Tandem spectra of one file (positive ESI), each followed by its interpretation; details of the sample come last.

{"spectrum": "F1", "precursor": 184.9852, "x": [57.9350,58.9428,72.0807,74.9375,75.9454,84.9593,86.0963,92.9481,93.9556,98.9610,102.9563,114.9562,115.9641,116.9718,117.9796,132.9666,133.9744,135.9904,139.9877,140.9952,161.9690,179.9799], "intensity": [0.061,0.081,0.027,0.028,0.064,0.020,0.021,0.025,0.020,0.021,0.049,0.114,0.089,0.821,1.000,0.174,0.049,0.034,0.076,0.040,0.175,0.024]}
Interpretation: Reads as inorganic or metal-containing ion. Retention time: 5.6 min.

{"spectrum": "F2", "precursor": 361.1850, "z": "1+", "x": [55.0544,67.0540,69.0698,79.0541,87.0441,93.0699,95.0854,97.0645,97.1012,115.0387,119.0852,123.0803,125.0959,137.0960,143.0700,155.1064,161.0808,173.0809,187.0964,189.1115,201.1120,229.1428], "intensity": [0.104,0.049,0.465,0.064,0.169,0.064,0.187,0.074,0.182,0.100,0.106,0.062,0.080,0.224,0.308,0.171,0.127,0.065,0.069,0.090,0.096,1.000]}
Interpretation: Likely formula C17H28O8 ([M+H]+, ion C17H29O8+). Retention time: 5.5 min.
Peaks: m/z 55.0544 C4H7+; m/z 67.0540 C5H7+; m/z 69.0698 C5H9+; m/z 79.0541 C6H7+; m/z 87.0441 C4H7O2+; m/z 93.0699 C7H9+; m/z 95.0854 C7H11+; m/z 97.0645 C6H9O+; m/z 97.1012 C7H13+; m/z 115.0387 C5H7O3+; m/z 119.0852 C9H11+; m/z 123.0803 C8H11O+; m/z 125.0959 C8H13O+; m/z 137.0960 C9H13O+; m/z 143.0700 C7H11O3+; m/z 155.1064 C9H15O2+; m/z 161.0808 C7H13O4+; m/z 173.0809 C8H13O4+; m/z 187.0964 C9H15O4+; m/z 189.1115 C9H17O4+; m/z 201.1120 C10H17O4+; m/z 229.1428 C12H21O4+

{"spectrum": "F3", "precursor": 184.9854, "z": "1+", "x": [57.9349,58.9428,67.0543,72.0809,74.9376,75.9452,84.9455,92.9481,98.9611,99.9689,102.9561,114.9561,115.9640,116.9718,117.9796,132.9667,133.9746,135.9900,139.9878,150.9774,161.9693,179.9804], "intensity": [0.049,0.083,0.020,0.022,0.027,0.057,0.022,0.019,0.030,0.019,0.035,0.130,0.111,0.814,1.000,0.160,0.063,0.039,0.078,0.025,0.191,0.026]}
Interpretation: Reads as inorganic or metal-containing ion. Retention time: 5.7 min.

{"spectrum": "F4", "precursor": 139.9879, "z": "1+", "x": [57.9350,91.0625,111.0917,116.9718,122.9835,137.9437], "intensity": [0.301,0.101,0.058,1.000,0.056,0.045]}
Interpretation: Reads as inorganic or metal-containing ion. This scan alone may not settle the call. Retention time: 5.6 min.

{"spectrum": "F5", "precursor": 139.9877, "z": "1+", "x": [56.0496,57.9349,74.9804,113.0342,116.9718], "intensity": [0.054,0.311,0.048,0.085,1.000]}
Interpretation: Reads as inorganic or metal-containing ion. Retention time: 5.6 min.

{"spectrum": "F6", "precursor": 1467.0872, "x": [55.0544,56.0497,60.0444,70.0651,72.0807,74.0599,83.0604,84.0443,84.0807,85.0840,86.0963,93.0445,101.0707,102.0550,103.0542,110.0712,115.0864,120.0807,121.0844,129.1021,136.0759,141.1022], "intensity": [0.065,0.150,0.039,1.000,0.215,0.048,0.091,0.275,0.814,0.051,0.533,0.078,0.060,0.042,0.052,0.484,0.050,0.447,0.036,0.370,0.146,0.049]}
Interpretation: Fragments with one fitting formula: 136.0759 C8H10NO+, 129.1021 C6H13N2O+, 120.0807 C8H10N+, 110.0712 C5H8N3+, 103.0542 C8H7+, 101.0707 C4H9N2O+, 93.0445 C5H5N2+, 86.0963 C5H12N+, 84.0807 C5H10N+, 84.0443 C4H6NO+, 83.0604 C4H7N2+, 72.0807 C4H10N+, 70.0651 C4H8N+, 56.0497 C3H6N+, 55.0544 C4H7+. Often a marker: 120.0807 (phenylalanine immonium), 110.0712 (histidine immonium), 86.0963 (leucine or isoleucine immonium); isomers are possible. Formula: undetermined. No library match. Retention time: 5.6 min.

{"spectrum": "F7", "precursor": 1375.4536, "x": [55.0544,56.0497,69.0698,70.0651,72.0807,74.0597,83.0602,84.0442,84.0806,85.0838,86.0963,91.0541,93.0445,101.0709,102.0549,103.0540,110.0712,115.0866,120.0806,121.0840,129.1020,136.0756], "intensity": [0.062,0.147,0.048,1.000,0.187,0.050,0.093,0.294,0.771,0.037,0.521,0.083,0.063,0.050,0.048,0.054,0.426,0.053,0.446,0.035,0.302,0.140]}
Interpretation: Fragments with one fitting formula: 136.0756 C8H10NO+, 129.1020 C6H13N2O+, 120.0806 C8H10N+, 115.0866 C5H11N2O+, 110.0712 C5H8N3+, 103.0540 C8H7+, 93.0445 C5H5N2+, 91.0541 C7H7+, 86.0963 C5H12N+, 84.0806 C5H10N+, 84.0442 C4H6NO+, 83.0602 C4H7N2+, 72.0807 C4H10N+, 70.0651 C4H8N+, 56.0497 C3H6N+, 55.0544 C4H7+. Often a marker: 120.0806 (phenylalanine immonium), 110.0712 (histidine immonium), 86.0963 (leucine or isoleucine immonium); isomers are possible. Formula: undetermined. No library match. Retention time: 5.5 min.

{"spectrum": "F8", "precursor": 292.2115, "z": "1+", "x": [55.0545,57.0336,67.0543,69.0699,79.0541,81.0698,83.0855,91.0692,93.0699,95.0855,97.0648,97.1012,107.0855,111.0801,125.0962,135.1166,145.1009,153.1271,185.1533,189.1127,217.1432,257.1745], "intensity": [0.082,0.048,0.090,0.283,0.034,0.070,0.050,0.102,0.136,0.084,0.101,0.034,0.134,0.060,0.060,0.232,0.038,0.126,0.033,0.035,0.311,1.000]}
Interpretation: [M+NH4]+ of C14H26O5; best candidate, uncertain: 11-(3-hydroxypropoxy)-11-oxoundecanoic acid, O=C(O)CCCCCCCCCC(=O)OCCCO. Retention time: 5.7 min.
Peaks: m/z 55.0545 C4H7+; m/z 57.0336 C3H5O+; m/z 67.0543 C5H7+; m/z 69.0699 C5H9+; m/z 81.0698 C6H9+; m/z 83.0855 C6H11+; m/z 93.0699 C7H9+; m/z 95.0855 C7H11+; m/z 97.0648 C6H9O+; m/z 107.0855 C8H11+; m/z 111.0801 C7H11O+; m/z 125.0962 C8H13O+; m/z 135.1166 C10H15+; m/z 153.1271 C10H17O+; m/z 217.1432 C11H21O4+; m/z 257.1745 C14H25O4+
Ranked candidates for C14H26O5 [M+NH4]+: 11-(3-hydroxypropoxy)-11-oxoundecanoic acid, O=C(O)CCCCCCCCCC(=O)OCCCO, p=57%; not listed, p=43%

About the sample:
Organism or sample type: Mus musculus
Instrument: Q Exactive
Extract: 70% methanol
Genotype: wild type
Material: blood serum
Title: BAAT knockout mouse metabolome
MassIVE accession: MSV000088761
